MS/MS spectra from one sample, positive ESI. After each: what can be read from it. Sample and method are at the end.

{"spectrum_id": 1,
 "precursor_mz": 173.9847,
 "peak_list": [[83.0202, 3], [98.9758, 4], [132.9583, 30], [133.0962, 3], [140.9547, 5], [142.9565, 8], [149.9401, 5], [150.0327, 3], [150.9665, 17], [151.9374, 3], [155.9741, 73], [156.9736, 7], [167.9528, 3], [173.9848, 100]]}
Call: Reads as inorganic or metal-containing ion. Retention 0.5 min.

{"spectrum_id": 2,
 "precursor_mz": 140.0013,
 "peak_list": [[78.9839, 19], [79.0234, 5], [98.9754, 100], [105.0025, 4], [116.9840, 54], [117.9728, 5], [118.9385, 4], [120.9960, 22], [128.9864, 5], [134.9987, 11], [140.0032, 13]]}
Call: Reads as inorganic or metal-containing ion. Retention 0.5 min.

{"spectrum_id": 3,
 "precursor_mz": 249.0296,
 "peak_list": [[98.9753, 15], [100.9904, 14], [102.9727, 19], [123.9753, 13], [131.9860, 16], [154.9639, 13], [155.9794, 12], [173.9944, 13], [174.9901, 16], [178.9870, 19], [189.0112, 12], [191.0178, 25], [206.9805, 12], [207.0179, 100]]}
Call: Neutral losses: C2H2O to 207.0179, C6H10O4 to 102.9727. Retention 0.5 min.

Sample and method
Acquired on: maXis
Run type: pooled QC
Data set: CalTech murine model autism study
